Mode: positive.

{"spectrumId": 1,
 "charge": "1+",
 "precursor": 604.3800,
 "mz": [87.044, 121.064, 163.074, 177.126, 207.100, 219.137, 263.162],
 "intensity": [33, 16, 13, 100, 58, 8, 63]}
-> [M+NH4]+ of C34H50O8, probably Cc1cc(CCC(=O)OCCOCCOCCOC(=O)CCc2cc(C)c(O)c(C(C)(C)C)c2)cc(C(C)(C)C)c1O. Likely class: Benzene and substituted derivatives. Eluted at 6.2 min.
Ranked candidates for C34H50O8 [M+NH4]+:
  Cc1cc(CCC(=O)OCCOCCOCCOC(=O)CCc2cc(C)c(O)c(C(C)(C)C)c2)cc(C(C)(C)C)c1O 85%
  none of these 15%
Annotated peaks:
  87.044: C4H7O2+
  121.064: C8H9O+
  163.074: C10H11O2+
  177.126: C12H17O+
  207.100: C12H15O3+
  219.137: C14H19O2+
  263.162: C16H23O3+

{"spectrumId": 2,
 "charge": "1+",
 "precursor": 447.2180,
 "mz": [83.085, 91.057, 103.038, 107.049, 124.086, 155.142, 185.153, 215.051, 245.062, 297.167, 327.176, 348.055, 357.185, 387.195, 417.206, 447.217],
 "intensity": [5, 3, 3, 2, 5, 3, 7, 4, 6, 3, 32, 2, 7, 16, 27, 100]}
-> Tentative composition C19H36NaO10+. Another ion of the same compound would help confirm this. Eluted at 6.2 min.
Annotated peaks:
  83.085: C6H11+
  103.038: C4H7O3+
  107.049: C7H7O+
  155.142: C10H19O+
  185.153: C11H21O2+
  215.051: C7H12NaO6+
  245.062: C8H14NaO7+
  297.167: C16H25O5+
  327.176: C15H28NaO6+
  357.185: C16H30NaO7+
  387.195: C17H32NaO8+
  417.206: C18H34NaO9+
  447.217: C19H36NaO10+ precursor

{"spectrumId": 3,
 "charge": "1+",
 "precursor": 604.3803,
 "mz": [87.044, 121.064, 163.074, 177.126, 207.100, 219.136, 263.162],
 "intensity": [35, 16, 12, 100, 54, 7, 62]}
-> [M+NH4]+ of C34H50O8, probably Cc1cc(CCC(=O)OCCOCCOCCOC(=O)CCc2cc(C)c(O)c(C(C)(C)C)c2)cc(C(C)(C)C)c1O. Likely class: Benzene and substituted derivatives. Eluted at 6.1 min.
Ranked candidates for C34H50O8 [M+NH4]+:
  Cc1cc(CCC(=O)OCCOCCOCCOC(=O)CCc2cc(C)c(O)c(C(C)(C)C)c2)cc(C(C)(C)C)c1O 85%
  none of these 15%
Annotated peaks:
  87.044: C4H7O2+
  121.064: C8H9O+
  163.074: C10H11O2+
  177.126: C12H17O+
  207.100: C12H15O3+
  219.136: C14H19O2+
  263.162: C16H23O3+

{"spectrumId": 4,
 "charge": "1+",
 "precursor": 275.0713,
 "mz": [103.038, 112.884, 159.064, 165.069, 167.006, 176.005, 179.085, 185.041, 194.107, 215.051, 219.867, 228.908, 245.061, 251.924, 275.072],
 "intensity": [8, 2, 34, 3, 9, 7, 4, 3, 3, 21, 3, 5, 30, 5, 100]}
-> Tentative composition C9H16NaO8+. Eluted at 6.1 min.
Ranked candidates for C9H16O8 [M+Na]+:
  acetyloxymethoxymethoxymethoxymethoxymethyl acetate, CC(=O)OCOCOCOCOCOC(C)=O 27%
  none of these 73%
Annotated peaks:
  103.038: C4H7O3+
  159.064: C7H11O4+
  185.041: C6H10NaO5+
  215.051: C7H12NaO6+
  245.061: C8H14NaO7+
  275.072: C9H16NaO8+ precursor

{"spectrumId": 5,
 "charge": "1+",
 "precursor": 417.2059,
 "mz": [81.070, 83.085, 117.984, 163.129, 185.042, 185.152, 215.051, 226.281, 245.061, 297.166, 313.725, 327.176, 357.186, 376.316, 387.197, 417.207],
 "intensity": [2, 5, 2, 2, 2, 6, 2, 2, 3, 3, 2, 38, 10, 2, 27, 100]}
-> C18H34NaO9+; most likely C18H34O9 as [M+Na]+. No structure assigned. Another ion of the same compound would help confirm this. Eluted at 6.1 min.
Annotated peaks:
  81.070: C6H9+
  83.085: C6H11+
  185.152: C11H21O2+
  215.051: C7H12NaO6+
  245.061: C8H14NaO7+
  297.166: C14H26NaO5+
  327.176: C15H28NaO6+
  357.186: C16H30NaO7+
  387.197: C17H32NaO8+
  417.207: C18H34NaO9+ precursor

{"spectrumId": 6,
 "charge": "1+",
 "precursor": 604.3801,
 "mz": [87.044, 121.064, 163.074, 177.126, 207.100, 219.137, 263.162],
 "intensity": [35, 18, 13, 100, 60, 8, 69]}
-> [M+NH4]+ of C34H50O8, probably Cc1cc(CCC(=O)OCCOCCOCCOC(=O)CCc2cc(C)c(O)c(C(C)(C)C)c2)cc(C(C)(C)C)c1O. Likely class: Benzene and substituted derivatives. Eluted at 6.3 min.
Ranked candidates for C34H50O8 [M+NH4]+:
  Cc1cc(CCC(=O)OCCOCCOCCOC(=O)CCc2cc(C)c(O)c(C(C)(C)C)c2)cc(C(C)(C)C)c1O 85%
  none of these 15%
Annotated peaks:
  87.044: C4H7O2+
  121.064: C8H9O+
  163.074: C10H11O2+
  177.126: C12H17O+
  207.100: C12H15O3+
  219.137: C14H19O2+
  263.162: C16H23O3+

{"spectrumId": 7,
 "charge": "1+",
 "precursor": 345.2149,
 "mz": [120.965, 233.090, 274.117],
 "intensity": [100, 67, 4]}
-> Ion formula C16H35NaO4P+; adduct and structure open. Eluted at 6.0 min.

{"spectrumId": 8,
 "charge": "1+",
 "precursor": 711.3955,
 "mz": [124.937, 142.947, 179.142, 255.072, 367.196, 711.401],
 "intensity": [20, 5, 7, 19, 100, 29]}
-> Candidate ion formulas, none certain: C43H55N2O7+, score 0.08. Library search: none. Eluted at 6.0 min.

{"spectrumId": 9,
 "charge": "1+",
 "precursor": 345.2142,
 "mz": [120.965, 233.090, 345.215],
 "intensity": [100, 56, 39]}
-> Ion formula C16H35NaO4P+; adduct and structure open. Much of the strong signal is not assigned to this ion. Eluted at 5.9 min.

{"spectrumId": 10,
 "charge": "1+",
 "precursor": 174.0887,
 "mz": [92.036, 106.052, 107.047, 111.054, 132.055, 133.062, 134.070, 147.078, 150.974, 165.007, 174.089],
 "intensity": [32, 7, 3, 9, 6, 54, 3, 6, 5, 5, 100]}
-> Mass differences fit HCN to 147.078. No confident formula. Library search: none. Eluted at 6.3 min.

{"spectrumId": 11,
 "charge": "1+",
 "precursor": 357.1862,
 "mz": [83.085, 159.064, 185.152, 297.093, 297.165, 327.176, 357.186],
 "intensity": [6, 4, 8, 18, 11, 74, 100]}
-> Tentative composition C16H30NaO7+. Eluted at 6.3 min.
Annotated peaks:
  83.085: C6H11+
  159.064: C7H11O4+
  185.152: C11H21O2+
  297.165: C14H26NaO5+
  327.176: C15H28NaO6+
  357.186: C16H30NaO7+ precursor

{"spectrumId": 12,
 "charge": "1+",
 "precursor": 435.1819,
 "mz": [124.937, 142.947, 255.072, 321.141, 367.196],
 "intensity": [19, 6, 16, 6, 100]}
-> Candidate ion formulas, none certain: C18H28N4NaO7+, score 0.08. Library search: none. Eluted at 5.8 min.

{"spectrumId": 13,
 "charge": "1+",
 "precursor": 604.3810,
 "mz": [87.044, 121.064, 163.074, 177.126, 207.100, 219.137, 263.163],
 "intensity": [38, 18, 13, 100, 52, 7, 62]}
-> [M+NH4]+ of C34H50O8, probably Cc1cc(CCC(=O)OCCOCCOCCOC(=O)CCc2cc(C)c(O)c(C(C)(C)C)c2)cc(C(C)(C)C)c1O. Likely class: Benzene and substituted derivatives. Eluted at 5.9 min.
Ranked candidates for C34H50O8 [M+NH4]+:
  Cc1cc(CCC(=O)OCCOCCOCCOC(=O)CCc2cc(C)c(O)c(C(C)(C)C)c2)cc(C(C)(C)C)c1O 84%
  none of these 16%
Annotated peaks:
  87.044: C4H7O2+
  121.064: C8H9O+
  163.074: C10H11O2+
  177.126: C12H17O+
  207.100: C12H15O3+
  219.137: C14H19O2+
  263.163: C16H23O3+

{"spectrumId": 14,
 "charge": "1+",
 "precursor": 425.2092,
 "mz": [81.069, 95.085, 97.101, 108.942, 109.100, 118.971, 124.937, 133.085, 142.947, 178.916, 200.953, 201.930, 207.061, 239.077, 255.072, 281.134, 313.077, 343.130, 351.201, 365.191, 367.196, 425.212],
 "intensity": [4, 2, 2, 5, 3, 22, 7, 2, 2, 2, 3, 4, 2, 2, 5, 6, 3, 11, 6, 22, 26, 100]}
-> No confident formula. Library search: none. Eluted at 6.1 min.

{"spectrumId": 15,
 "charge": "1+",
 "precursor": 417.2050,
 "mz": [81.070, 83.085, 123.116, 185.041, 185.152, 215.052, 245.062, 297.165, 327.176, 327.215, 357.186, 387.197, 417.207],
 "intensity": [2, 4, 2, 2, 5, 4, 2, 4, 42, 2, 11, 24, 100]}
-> Candidate ion formulas, none certain: C24H33O4S+, score 0.17. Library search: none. Eluted at 6.2 min.

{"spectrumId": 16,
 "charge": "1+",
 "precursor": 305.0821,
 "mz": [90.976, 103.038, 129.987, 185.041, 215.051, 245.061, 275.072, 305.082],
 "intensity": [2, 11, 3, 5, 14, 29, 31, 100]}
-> Tentative composition C10H18NaO9+. Eluted at 6.3 min.
Annotated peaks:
  103.038: C4H7O3+
  185.041: C6H10NaO5+
  215.051: C7H12NaO6+
  245.061: C8H14NaO7+
  275.072: C9H16NaO8+
  305.082: C10H18NaO9+ precursor

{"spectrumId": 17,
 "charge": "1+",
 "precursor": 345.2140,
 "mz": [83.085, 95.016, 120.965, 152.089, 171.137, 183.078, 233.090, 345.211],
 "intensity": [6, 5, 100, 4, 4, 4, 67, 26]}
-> Ion formula C16H35NaO4P+; adduct and structure open. Much of the strong signal is not assigned to this ion. Eluted at 6.1 min.

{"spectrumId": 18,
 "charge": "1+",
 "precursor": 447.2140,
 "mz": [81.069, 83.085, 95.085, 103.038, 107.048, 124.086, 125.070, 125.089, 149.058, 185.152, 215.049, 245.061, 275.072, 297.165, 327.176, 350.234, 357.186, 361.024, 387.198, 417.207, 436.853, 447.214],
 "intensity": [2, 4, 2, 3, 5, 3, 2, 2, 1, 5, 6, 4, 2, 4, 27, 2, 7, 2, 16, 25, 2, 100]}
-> No confident formula. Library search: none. Eluted at 6.3 min.

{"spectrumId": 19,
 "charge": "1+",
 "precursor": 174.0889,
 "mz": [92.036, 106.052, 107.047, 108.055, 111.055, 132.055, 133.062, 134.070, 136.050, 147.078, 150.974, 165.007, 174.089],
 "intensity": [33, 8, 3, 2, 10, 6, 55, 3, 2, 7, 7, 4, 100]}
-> Mass differences fit HCN to 147.078. No confident formula. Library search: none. Eluted at 6.1 min.

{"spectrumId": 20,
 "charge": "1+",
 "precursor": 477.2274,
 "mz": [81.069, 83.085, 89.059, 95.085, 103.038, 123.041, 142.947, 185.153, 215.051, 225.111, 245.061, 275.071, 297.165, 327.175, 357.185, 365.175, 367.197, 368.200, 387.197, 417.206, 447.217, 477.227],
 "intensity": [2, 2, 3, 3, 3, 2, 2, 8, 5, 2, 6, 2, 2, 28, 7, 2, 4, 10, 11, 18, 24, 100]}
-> Tentative composition C20H38NaO11+. Eluted at 6.3 min.
Annotated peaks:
  81.069: C6H9+
  83.085: C6H11+
  89.059: C4H9O2+
  95.085: C7H11+
  103.038: C4H7O3+
  123.041: C5H8NaO2+
  185.153: C11H21O2+
  215.051: C7H12NaO6+
  225.111: C12H17O4+
  245.061: C8H14NaO7+
  275.071: C9H16NaO8+
  297.165: C14H26NaO5+
  327.175: C15H28NaO6+
  357.185: C16H30NaO7+
  365.175: C14H30NaO9+
  417.206: C18H34NaO9+
  447.217: C19H36NaO10+
  477.227: C20H38NaO11+ precursor

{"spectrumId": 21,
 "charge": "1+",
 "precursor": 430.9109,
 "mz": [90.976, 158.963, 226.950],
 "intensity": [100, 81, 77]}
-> Likely salt cluster ion: C6H6O12Na7+. Eluted at 6.3 min.

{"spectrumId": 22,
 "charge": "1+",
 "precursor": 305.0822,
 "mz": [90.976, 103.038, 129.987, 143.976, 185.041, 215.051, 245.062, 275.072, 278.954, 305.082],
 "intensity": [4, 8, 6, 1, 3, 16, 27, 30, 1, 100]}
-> Tentative composition C10H18NaO9+. Eluted at 6.2 min.
Annotated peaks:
  103.038: C4H7O3+
  185.041: C6H10NaO5+
  215.051: C7H12NaO6+
  245.062: C8H14NaO7+
  275.072: C9H16NaO8+
  305.082: C10H18NaO9+ precursor

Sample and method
Acquired on: Q Exactive
Sample metadata: run type: blank
Title: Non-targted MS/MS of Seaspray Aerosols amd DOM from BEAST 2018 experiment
Tags: DOM, Seaspray, Aerosol
Repository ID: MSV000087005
